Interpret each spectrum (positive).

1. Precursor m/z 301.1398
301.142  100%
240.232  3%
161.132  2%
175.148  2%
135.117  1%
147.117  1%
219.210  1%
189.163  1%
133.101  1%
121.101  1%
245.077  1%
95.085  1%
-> Tentative composition C16H22NaO4+. Elutes at 11.9 min.
Peak formulas, by exact mass: 95.085: C7H11+; 121.101: C9H13+ (loss of C7H9NaO4); 133.101: C10H13+ (loss of C6H9NaO4); 135.117: C10H15+ (loss of C6H7NaO4); 147.117: C11H15+ (loss of C5H7NaO4); 161.132: C12H17+ (loss of C4H5NaO4); 175.148: C13H19+ (loss of C3H3NaO4); 189.163: C14H21+ (loss of C2HNaO4); 245.077: C12H14NaO4+ (loss of C4H8); 301.142: C16H22NaO4+ (precursor)

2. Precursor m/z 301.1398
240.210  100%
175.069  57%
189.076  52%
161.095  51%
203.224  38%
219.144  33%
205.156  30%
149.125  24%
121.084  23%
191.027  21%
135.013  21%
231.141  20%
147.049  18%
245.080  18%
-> Tentative composition C16H22NaO4+. Elutes at 11.9 min.

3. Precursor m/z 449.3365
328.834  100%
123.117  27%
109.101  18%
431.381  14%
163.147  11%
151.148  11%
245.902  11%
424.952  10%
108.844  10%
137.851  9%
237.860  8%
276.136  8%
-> Tentative composition C26H45N2O4+. This scan alone may not settle the call. Elutes at 12.3 min.

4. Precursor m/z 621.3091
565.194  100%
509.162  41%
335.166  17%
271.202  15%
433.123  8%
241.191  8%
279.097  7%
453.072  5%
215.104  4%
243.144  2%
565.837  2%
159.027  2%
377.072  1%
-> The ion is C33H51O7P2+. This scan alone may not settle the call. Some main peaks are unassigned, so the spectrum may be mixed. Elutes at 12.0 min.

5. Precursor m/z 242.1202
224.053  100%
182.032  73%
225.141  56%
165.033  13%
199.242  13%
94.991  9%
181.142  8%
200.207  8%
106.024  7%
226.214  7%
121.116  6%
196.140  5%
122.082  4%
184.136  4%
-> Tentative composition C12H20NO2S+. This scan alone may not settle the call. Some main peaks are unassigned, so the spectrum may be mixed. Elutes at 12.4 min.

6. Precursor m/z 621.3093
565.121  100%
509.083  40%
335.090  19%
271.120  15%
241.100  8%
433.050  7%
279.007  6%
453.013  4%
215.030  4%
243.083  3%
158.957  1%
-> The ion is C33H51O7P2+. This scan alone may not settle the call. Some main peaks are unassigned, so the spectrum may be mixed. Elutes at 12.2 min.

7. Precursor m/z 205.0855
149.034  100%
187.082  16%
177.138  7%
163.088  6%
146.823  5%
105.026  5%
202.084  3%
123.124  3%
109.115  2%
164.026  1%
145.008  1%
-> Tentative composition C12H13O3+. This scan alone may not settle the call. Some main peaks are unassigned, so the spectrum may be mixed. Elutes at 12.2 min.

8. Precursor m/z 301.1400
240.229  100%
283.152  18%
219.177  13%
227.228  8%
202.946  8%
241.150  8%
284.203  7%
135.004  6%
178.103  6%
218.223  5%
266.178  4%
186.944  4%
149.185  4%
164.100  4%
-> The ion is C16H22NaO4+. This ion alone may not settle the call. Elutes at 12.4 min.

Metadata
Mass spectrometer: LTQ Velos ETD
Study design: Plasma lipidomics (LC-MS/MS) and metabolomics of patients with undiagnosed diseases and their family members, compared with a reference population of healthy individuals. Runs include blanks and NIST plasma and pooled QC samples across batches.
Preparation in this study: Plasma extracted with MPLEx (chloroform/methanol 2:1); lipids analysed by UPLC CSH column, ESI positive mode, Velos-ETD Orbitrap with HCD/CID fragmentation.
Run type: pooled QC
Method: LC-MS/MS lipidomics, positive mode
Title: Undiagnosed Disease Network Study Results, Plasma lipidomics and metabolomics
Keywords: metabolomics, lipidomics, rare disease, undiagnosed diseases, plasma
